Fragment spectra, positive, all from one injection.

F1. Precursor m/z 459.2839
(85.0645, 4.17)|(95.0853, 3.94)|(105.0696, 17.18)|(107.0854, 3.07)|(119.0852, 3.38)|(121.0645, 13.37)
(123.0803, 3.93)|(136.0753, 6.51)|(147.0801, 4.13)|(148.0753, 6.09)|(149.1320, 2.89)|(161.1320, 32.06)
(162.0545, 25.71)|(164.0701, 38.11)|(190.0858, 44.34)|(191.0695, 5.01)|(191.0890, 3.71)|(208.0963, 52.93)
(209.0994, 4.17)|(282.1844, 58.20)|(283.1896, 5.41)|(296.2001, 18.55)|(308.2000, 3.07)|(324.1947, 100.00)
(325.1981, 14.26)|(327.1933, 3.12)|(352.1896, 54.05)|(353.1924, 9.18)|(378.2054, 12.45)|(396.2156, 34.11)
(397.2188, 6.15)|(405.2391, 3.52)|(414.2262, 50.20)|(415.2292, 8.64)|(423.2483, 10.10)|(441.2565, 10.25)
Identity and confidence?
Tentative composition C26H39N2O5+. Estimated probability 0.77. RT = 313 s.
Peaks: 414.2262 C24H32NO5+ loss of C2H7N | 396.2156 C24H30NO4+ loss of C2H9NO | 378.2054 C24H28NO3+ loss of C2H11NO2 | 324.1947 C21H26NO2+ | 296.2001 C20H26NO+ | 282.1844 C19H24NO+ | 208.0963 C11H14NO3+ | 191.0695 C11H11O3+ | 190.0858 C11H12NO2+ | 164.0701 C9H10NO2+ | 162.0545 C9H8NO2+ | 161.1320 C12H17+ | 148.0753 C9H10NO+ | 147.0801 C10H11O+ | 136.0753 C8H10NO+ | 121.0645 C8H9O+ | 105.0696 C8H9+ | 85.0645 C5H9O+

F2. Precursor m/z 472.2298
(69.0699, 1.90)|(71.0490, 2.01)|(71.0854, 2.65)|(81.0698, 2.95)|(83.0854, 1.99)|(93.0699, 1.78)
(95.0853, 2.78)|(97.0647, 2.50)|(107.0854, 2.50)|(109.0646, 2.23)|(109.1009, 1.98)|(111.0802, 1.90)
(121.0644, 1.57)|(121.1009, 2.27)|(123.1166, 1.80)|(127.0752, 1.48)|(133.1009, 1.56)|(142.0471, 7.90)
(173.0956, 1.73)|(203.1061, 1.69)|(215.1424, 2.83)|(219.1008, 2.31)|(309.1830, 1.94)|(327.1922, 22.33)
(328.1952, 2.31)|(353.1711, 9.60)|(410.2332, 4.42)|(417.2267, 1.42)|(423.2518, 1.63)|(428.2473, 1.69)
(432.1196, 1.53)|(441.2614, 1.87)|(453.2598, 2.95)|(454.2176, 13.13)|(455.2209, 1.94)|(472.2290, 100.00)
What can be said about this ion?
Likely formula C24H35NO7 ([M+Na]+, ion C24H35NNaO7+). Estimated probability 0.88. RT = 308 s.
Peaks: 472.2290 precursor | 454.2176 C24H33NNaO6+ loss of H2O | 417.2267 C24H33O6+ loss of H2NNaO | 353.1711 C20H26NaO4+ | 327.1922 C19H28NaO3+ | 219.1008 C13H15O3+ | 215.1424 C15H19O+ | 203.1061 C13H15O2+ | 173.0956 C12H13O+ | 142.0471 C4H9NNaO3+ | 133.1009 C10H13+ | 127.0752 C7H11O2+ | 123.1166 C9H15+ | 121.1009 C9H13+ | 121.0644 C8H9O+ | 111.0802 C7H11O+ | 109.1009 C8H13+ | 109.0646 C7H9O+ | 107.0854 C8H11+ | 97.0647 C6H9O+ | 95.0853 C7H11+ | 93.0699 C7H9+ | 83.0854 C6H11+ | 81.0698 C6H9+ | 71.0854 C5H11+ | 71.0490 C4H7O+ | 69.0699 C5H9+

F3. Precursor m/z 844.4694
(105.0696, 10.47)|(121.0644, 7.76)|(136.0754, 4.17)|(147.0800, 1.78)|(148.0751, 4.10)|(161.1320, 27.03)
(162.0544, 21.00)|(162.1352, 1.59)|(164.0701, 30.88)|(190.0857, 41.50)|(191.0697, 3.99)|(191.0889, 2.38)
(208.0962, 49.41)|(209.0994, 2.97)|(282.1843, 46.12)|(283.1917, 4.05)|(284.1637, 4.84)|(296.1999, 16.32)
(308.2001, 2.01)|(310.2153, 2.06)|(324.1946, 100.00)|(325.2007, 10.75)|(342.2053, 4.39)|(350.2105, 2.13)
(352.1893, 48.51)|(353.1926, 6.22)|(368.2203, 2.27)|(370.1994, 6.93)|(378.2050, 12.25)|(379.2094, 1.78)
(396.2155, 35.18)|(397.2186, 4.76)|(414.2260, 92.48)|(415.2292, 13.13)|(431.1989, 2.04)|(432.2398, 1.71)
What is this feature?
Small ions: 161.1320 C12H17+, 121.0644 C8H9O+, 105.0696 C8H9+. RT = 313 s

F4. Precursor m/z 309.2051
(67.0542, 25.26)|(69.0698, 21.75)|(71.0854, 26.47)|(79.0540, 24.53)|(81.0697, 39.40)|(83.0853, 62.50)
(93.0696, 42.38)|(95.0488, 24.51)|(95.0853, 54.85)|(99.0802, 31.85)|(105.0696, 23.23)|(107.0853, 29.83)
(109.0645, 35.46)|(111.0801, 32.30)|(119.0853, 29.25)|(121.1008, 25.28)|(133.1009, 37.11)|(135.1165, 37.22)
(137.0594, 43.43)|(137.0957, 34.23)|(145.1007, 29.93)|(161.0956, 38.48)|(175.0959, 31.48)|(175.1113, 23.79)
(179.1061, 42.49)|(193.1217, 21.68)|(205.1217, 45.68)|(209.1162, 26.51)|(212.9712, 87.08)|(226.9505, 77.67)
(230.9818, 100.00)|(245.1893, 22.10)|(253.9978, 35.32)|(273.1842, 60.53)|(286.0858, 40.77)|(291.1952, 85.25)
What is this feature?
Tentative composition C18H29O4+. Estimated probability 0.60. RT = 312 s.
Peaks: 291.1952 C18H27O3+ loss of H2O | 273.1842 C18H25O2+ loss of 2 H2O | 245.1893 C17H25O+ loss of CH2O2 + H2O | 209.1162 C12H17O3+ | 205.1217 C13H17O2+ | 193.1217 C12H17O2+ | 179.1061 C11H15O2+ | 175.1113 C12H15O+ | 175.0959 C8H15O4+ | 161.0956 C11H13O+ | 145.1007 C11H13+ | 137.0957 C9H13O+ | 137.0594 C8H9O2+ | 135.1165 C10H15+ | 133.1009 C10H13+ | 121.1008 C9H13+ | 119.0853 C9H11+ | 111.0801 C7H11O+ | 109.0645 C7H9O+ | 107.0853 C8H11+ | 105.0696 C8H9+ | 99.0802 C6H11O+ | 95.0853 C7H11+ | 95.0488 C6H7O+ | 93.0696 C7H9+ | 83.0853 C6H11+ | 81.0697 C6H9+ | 79.0540 C6H7+ | 71.0854 C5H11+ | 69.0698 C5H9+ | 67.0542 C5H7+

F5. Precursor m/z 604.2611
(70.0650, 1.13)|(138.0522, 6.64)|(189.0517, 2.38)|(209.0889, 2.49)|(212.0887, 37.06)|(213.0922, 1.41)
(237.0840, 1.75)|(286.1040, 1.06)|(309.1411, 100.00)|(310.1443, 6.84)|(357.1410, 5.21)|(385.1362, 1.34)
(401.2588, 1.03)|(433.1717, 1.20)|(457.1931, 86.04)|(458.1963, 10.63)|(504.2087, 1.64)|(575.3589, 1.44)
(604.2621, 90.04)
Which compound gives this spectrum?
Likely formula C31H39N3O8 ([M+Na]+, ion C31H39N3NaO8+). Estimated probability 0.78. RT = 311 s.
Peaks: 604.2621 precursor | 457.1931 C22H30N2NaO7+ | 357.1410 C17H22N2NaO5+ | 309.1411 C13H22N2NaO5+ | 212.0887 C8H15NNaO4+ | 138.0522 C5H9NNaO2+

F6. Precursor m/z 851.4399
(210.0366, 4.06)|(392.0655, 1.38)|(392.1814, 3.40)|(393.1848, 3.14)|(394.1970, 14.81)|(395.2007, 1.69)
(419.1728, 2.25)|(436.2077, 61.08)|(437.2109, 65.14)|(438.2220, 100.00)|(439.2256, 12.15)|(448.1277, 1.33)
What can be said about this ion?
Tentatively Tentoxin, CC(C)CC1NC(=O)C(C)N(C)C(=O)CNC(=O)C(=Cc2ccccc2)N(C)C1=O or a related isomer (C22H30N4O4, [2M+Na]+). This ion alone may not settle the call. Estimated probability 0.57. RT = 312 s

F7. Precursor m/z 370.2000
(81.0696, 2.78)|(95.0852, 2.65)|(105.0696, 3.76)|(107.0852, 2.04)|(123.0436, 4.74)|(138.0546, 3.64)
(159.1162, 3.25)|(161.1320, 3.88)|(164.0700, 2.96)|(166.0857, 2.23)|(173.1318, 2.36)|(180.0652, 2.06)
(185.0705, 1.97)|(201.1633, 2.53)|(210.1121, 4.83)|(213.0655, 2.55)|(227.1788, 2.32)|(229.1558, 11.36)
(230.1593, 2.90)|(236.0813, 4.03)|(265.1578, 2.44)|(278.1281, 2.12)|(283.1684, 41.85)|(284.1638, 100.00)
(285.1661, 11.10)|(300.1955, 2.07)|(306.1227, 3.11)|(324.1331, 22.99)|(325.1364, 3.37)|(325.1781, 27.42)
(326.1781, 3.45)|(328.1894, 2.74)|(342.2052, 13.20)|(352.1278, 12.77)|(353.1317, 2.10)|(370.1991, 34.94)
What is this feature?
Tentative composition C22H28NO4+. Estimated probability 0.77. RT = 312 s.
Peaks: 370.1991 precursor | 342.2052 C21H28NO3+ loss of CO | 325.1781 C21H25O3+ loss of CH3NO | 284.1638 C18H22NO2+ loss of C4H6O2 | 283.1684 C19H23O2+ loss of C3H5NO2 | 210.1121 C11H16NO3+ | 123.0436 C7H7O2+

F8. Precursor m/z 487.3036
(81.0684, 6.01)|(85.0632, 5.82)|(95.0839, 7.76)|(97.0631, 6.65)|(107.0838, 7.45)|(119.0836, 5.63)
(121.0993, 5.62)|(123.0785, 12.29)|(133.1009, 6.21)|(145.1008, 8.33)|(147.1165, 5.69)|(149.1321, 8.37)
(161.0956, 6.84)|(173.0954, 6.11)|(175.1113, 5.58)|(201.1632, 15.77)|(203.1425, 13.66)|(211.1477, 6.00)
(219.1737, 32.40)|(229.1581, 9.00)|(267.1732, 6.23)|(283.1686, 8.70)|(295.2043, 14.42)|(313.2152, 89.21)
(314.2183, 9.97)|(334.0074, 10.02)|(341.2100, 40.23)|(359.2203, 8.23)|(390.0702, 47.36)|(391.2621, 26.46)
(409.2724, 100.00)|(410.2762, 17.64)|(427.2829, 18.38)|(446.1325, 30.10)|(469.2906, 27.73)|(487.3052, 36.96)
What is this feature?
Likely formula C29H42O6 ([M+H]+, ion C29H43O6+). Estimated probability 0.81. RT = 310 s.
Peaks: 487.3052 precursor | 427.2829 C27H39O4+ loss of C2H4O2 | 409.2724 C27H37O3+ loss of C2H6O3 | 391.2621 C27H35O2+ loss of C2H8O4 | 359.2203 C22H31O4+ | 341.2100 C22H29O3+ | 313.2152 C21H29O2+ | 295.2043 C21H27O+ | 283.1686 C19H23O2+ | 267.1732 C19H23O+ | 229.1581 C16H21O+ | 219.1737 C15H23O+ | 211.1477 C16H19+ | 203.1425 C14H19O+ | 201.1632 C15H21+ | 175.1113 C12H15O+ | 173.0954 C12H13O+ | 161.0956 C11H13O+ | 149.1321 C11H17+ | 147.1165 C11H15+ | 145.1008 C11H13+ | 133.1009 C10H13+

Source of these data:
Organism or sample type: Alternaria
MS platform: Q Exactive
Study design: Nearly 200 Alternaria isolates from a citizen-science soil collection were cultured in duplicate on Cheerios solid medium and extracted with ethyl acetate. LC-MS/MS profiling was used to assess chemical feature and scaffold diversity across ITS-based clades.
Sample metadata: material: fungal culture extract; time: 3 weeks; method: C18 reverse phase, positive ESI, Q Exactive; extract: ethyl acetate
Dataset: Chemical and Genetic Fungal Diversity
Keywords: LCMS, ALTERNARIA
Repository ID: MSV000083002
